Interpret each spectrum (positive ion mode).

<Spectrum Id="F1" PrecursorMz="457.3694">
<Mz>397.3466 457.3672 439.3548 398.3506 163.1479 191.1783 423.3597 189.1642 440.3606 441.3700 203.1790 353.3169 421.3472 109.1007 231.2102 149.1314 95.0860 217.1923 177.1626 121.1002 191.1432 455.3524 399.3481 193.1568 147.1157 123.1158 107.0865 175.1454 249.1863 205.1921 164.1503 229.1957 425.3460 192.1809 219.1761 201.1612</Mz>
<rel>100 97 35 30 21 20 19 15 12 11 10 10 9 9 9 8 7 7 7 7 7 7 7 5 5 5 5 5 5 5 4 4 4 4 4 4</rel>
<assignment>"C28H45O+ (C2H4O2 lost)" "precursor" "C30H47O2+ (H2O lost)" "" "" "" "" "" "" "" "" "C26H41+" "C30H45O+ (2 H2O lost)" "C8H13+" "C17H27+" "" "C7H11+" "C16H25+" "" "" "C13H19O+" "" "" "C13H21O+" "C11H15+" "" "C8H11+" "" "C16H25O2+" "" "" "C17H25+" "" "" "C15H23O+" "C15H21+"</assignment>
</Spectrum>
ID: Composition C30H49O3+; not identified further. A better scan would help confirm this. tR 12.0 min.

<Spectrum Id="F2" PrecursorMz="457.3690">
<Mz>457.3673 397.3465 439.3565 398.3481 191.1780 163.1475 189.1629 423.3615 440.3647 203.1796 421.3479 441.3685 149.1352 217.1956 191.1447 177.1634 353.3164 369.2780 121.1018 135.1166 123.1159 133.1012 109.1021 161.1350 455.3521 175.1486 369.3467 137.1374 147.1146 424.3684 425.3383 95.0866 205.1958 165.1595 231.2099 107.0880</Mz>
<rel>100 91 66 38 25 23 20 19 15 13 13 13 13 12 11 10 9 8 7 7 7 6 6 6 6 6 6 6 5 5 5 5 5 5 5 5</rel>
<assignment>"precursor" "C28H45O+ (C2H4O2 lost)" "C30H47O2+ (H2O lost)" "" "" "" "" "" "" "" "C30H45O+ (2 H2O lost)" "" "" "C16H25+" "C13H19O+" "" "C26H41+" "C25H37O2+ (C5H12O lost)" "" "" "" "C10H13+" "C8H13+" "" "" "C13H19+" "C27H45+ (C3H4O3 lost)" "" "" "" "C29H45O2+ (CH4O lost)" "C7H11+" "C15H25+" "" "C17H27+" ""</assignment>
</Spectrum>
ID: Composition C30H49O3+; not identified further. A better scan would help confirm this. tR 12.0 min.

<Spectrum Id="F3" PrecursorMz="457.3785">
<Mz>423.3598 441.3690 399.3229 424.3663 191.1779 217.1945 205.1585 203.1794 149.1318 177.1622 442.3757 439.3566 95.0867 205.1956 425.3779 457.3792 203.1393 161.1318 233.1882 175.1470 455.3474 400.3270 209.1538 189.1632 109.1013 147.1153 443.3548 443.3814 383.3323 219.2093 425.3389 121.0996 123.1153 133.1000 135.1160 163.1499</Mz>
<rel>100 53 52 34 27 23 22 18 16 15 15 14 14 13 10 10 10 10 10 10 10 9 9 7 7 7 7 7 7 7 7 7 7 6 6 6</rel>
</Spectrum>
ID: Composition C29H49N2O2+; not identified further. Another ion of the same compound would help confirm this. Some main peaks are unassigned, so the spectrum may be mixed. tR 11.7 min.

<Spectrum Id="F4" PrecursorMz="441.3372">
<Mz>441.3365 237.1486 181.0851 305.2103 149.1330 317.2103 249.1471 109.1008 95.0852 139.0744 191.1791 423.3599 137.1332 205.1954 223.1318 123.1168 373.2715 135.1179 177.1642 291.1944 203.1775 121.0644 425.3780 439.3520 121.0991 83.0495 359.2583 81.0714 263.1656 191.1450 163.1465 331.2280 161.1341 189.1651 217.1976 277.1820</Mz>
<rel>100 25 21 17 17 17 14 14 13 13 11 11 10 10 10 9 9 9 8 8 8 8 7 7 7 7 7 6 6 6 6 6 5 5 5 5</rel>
<assignment>"precursor" "C14H21O3+" "C10H13O3+" "C19H29O3+" "" "C20H29O3+" "C15H21O3+" "C8H13+" "C7H11+" "C8H11O2+" "" "" "" "C15H25+" "C13H19O3+" "" "C24H37O3+ (C5H8 lost)" "" "" "C18H27O3+" "" "C8H9O+" "" "" "" "C5H7O+" "C23H35O3+ (C6H10 lost)" "C6H9+" "C16H23O3+" "C13H19O+" "" "C21H31O3+" "C12H17+" "" "" "C17H25O3+"</assignment>
</Spectrum>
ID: C29H45O3+; most likely C29H44O3 as [M+H]+. No structure assigned. tR 11.7 min.
Chance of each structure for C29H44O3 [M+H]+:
CC1=CCCC2(CC(C(C)C)C3=C(O2)C(C)(C)C(=O)C(C)(C)C3=O)C2CC(C)(C)C2CC1 0.07
COC1=C(C)C2=C(C(=O)C1(C)C)C(C(C)C)CC1(CCC=C(C)CCC3C1CC3(C)C)O2 0.06
C=C1CCC2C(C(C)C)C3=C(OC2(C)CCC2C1CC2(C)C)C(C)=C(OC)C(C)(C)C3=O 0.05
none of these 0.82

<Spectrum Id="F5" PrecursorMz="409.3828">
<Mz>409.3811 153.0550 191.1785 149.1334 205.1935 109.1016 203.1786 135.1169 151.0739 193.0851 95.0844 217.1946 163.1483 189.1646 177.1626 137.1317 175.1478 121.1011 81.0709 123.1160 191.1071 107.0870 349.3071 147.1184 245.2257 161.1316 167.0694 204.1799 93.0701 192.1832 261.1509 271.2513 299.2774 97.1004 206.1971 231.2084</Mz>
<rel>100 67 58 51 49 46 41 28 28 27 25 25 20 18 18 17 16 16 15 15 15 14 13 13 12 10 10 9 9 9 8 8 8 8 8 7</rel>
<assignment>"precursor" "" "" "" "C15H25+" "C8H13+" "" "" "" "" "C7H11+" "C16H25+" "" "" "" "" "C13H19+" "" "C6H9+" "" "" "C8H11+" "" "C11H15+" "C18H29+" "C12H17+" "" "" "C7H9+" "" "" "" "" "C7H13+" "" "C17H27+"</assignment>
</Spectrum>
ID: Composition C30H49+; not identified further. tR 12.0 min.

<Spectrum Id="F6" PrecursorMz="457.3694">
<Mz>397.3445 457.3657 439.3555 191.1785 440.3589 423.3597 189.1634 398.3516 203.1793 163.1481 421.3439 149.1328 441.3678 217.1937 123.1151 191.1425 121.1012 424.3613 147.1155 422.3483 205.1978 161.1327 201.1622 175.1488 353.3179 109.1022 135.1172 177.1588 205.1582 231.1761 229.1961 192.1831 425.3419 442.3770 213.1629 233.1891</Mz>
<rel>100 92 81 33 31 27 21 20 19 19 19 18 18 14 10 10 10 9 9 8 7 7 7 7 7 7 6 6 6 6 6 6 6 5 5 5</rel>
<assignment>"C28H45O+ (C2H4O2 lost)" "precursor" "C30H47O2+ (H2O lost)" "" "" "" "" "" "" "" "C30H45O+ (2 H2O lost)" "" "" "C16H25+" "" "C13H19O+" "" "" "C11H15+" "" "" "C12H17+" "C15H21+" "C13H19+" "C26H41+" "C8H13+" "" "" "C14H21O+" "C16H23O+" "C17H25+" "" "C29H45O2+ (CH4O lost)" "" "C16H21+" "C16H25O+"</assignment>
</Spectrum>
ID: Composition C30H49O3+; not identified further. A better scan would help confirm this. tR 11.9 min.

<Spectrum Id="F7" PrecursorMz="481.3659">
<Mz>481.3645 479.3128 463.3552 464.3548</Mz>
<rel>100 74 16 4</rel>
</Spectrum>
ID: Ion formula probably C32H49O3+. A better scan would help confirm this. tR 11.8 min.

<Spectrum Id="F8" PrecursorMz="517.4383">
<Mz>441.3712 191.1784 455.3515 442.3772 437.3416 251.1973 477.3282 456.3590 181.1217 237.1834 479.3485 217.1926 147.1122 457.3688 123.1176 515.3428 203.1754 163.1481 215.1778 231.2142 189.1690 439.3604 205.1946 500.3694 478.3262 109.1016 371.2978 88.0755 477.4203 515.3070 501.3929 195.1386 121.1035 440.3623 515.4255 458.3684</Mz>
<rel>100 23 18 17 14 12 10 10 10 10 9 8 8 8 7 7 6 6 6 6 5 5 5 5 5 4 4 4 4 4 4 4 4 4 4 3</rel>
<assignment>"C30H49O2+ (C2H8N2O lost)" "" "" "" "" "C16H27O2+" "" "" "C11H17O2+" "C15H25O2+" "" "" "C6H15N2O2+" "C30H49O3+ (C2H8N2 lost)" "" "" "" "" "C16H23+" "" "" "C30H47O2+ (C2H10N2O lost)" "C15H25+" "" "" "C8H13+" "C25H39O2+" "C4H10NO+" "" "" "" "" "" "" "" ""</assignment>
</Spectrum>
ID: Ion formula probably C32H57N2O3+. Another ion of the same compound would help confirm this. tR 11.8 min.

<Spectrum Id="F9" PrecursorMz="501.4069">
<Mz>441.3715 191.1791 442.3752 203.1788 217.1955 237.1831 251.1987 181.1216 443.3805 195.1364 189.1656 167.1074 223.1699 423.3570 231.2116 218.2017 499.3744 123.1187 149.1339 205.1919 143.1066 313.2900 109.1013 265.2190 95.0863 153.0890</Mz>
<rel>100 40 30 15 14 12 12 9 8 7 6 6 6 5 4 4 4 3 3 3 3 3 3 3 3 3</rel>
<assignment>"C30H49O2+ (CH4N2O lost)" "" "" "" "C16H25+" "C15H25O2+" "C16H27O2+" "C11H17O2+" "" "C12H19O2+" "" "C10H15O2+" "C14H23O2+" "C25H47N2O3+ (C6H6 lost)" "C17H27+" "" "" "" "" "" "" "" "" "" "" ""</assignment>
</Spectrum>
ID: Ion formula probably C31H53N2O3+. Another ion of the same compound would help confirm this. tR 11.8 min.

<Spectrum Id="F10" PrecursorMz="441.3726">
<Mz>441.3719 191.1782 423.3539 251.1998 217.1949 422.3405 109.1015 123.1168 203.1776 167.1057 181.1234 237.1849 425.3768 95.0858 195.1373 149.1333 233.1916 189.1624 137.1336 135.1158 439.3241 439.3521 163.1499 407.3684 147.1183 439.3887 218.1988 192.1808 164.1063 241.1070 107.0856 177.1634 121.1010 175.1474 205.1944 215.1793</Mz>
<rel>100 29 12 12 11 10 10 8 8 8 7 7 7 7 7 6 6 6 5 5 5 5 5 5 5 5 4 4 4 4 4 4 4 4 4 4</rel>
<assignment>"precursor" "" "" "C16H27O2+" "C16H25+" "" "C8H13+" "" "" "C10H15O2+" "C11H17O2+" "C15H25O2+" "" "C7H11+" "C12H19O2+" "" "C16H25O+" "" "" "" "" "" "" "" "C11H15+" "" "" "" "" "" "C8H11+" "" "" "C13H19+" "C15H25+" "C16H23+"</assignment>
</Spectrum>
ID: C30H49O2+; most likely C30H48O2 as [M+H]+. No structure assigned. tR 11.7 min.

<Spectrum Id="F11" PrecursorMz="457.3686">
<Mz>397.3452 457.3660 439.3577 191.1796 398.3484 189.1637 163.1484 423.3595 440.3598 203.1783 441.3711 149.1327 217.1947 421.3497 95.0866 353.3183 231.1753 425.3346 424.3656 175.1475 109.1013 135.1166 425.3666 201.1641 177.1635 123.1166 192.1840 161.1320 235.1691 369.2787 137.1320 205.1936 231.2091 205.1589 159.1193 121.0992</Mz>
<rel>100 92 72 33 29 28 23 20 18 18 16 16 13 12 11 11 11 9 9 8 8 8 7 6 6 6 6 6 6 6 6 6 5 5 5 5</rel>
<assignment>"C28H45O+ (C2H4O2 lost)" "precursor" "C30H47O2+ (H2O lost)" "" "" "" "" "" "" "" "" "" "C16H25+" "C30H45O+ (2 H2O lost)" "C7H11+" "C26H41+" "C16H23O+" "" "" "C13H19+" "C8H13+" "" "" "C15H21+" "" "" "" "C12H17+" "C15H23O2+" "C25H37O2+ (C5H12O lost)" "" "C15H25+" "C17H27+" "C14H21O+" "" ""</assignment>
</Spectrum>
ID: Composition C30H49O3+; not identified further. A better scan would help confirm this. tR 11.9 min.

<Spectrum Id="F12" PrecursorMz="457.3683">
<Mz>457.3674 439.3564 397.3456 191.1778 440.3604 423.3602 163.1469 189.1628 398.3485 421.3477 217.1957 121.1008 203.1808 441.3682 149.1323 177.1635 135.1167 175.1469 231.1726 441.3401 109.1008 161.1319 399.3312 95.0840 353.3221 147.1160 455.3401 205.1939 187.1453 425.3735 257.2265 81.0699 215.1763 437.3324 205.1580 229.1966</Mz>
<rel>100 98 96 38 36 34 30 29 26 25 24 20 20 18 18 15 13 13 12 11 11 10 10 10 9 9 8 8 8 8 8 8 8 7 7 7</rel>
<assignment>"precursor" "C30H47O2+ (H2O lost)" "C28H45O+ (C2H4O2 lost)" "" "" "" "" "" "" "C30H45O+ (2 H2O lost)" "C16H25+" "" "" "" "" "" "" "C13H19+" "C16H23O+" "C29H45O3+ (CH4 lost)" "C8H13+" "C12H17+" "" "C7H11+" "C26H41+" "C11H15+" "" "C15H25+" "" "" "C19H29+" "C6H9+" "" "" "C14H21O+" "C17H25+"</assignment>
</Spectrum>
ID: Composition C30H49O3+; not identified further. A better scan would help confirm this. tR 11.9 min.

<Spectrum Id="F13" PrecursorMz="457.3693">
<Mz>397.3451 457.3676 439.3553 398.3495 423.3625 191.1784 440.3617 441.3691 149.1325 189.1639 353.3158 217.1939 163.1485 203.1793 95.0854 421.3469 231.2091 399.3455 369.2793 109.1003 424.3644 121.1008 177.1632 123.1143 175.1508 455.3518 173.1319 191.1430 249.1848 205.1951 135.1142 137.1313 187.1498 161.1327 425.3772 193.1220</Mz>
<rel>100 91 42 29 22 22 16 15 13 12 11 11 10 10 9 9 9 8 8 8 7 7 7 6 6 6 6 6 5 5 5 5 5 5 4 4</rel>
<assignment>"C28H45O+ (C2H4O2 lost)" "precursor" "C30H47O2+ (H2O lost)" "" "" "" "" "" "" "" "C26H41+" "C16H25+" "" "" "C7H11+" "C30H45O+ (2 H2O lost)" "C17H27+" "" "C25H37O2+ (C5H12O lost)" "C8H13+" "" "" "" "" "" "" "C13H17+" "C13H19O+" "C16H25O2+" "C15H25+" "" "" "C14H19+" "C12H17+" "" ""</assignment>
</Spectrum>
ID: Composition C30H49O3+; not identified further. A better scan would help confirm this. tR 12.0 min.
Chance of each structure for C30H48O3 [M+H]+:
Bryonolic acid, CC1(C(=O)O)CCC2(C)CCC3(C)C4=C(CCC3(C)C2C1)C1(C)CCC(O)C(C)(C)C1CC4 0.06
Masticadienolic acid, CC(=CCCC(C)C1CCC2(C)C3=CCC4C(C)(C)C(O)CCC4(C)C3CCC12C)C(=O)O 0.04
Ursolic acid (Malol), CC1CC(C(=O)O)C2CCC3(C)C(=CCC4C5(C)CCC(O)C(C)(C)C5CCC43C)C2C1C 0.03
none of these 0.87

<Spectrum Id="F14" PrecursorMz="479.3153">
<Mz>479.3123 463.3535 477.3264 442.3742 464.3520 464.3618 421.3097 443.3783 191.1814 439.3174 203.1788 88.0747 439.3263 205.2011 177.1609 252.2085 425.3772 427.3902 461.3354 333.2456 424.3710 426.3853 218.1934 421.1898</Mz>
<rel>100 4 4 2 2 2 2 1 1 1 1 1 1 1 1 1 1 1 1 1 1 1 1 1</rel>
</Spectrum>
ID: Ion formula probably C29H44NaO4+. Another ion of the same compound would help confirm this. tR 11.8 min.

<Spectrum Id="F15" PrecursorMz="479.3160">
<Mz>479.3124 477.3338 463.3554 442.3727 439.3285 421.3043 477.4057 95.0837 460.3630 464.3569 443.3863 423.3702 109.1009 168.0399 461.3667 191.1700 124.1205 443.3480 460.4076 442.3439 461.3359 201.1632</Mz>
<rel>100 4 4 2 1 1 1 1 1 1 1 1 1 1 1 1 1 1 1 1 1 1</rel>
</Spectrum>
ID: Ion formula probably C29H44NaO4+. Another ion of the same compound would help confirm this. tR 11.7 min.

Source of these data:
Source: Euphorbia platyclada
Mass spectrometer: Maxis II q-TOF
Preparation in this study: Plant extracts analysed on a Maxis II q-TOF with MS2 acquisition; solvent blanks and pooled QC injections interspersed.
Sample: material: stem
Title: Various plant parts
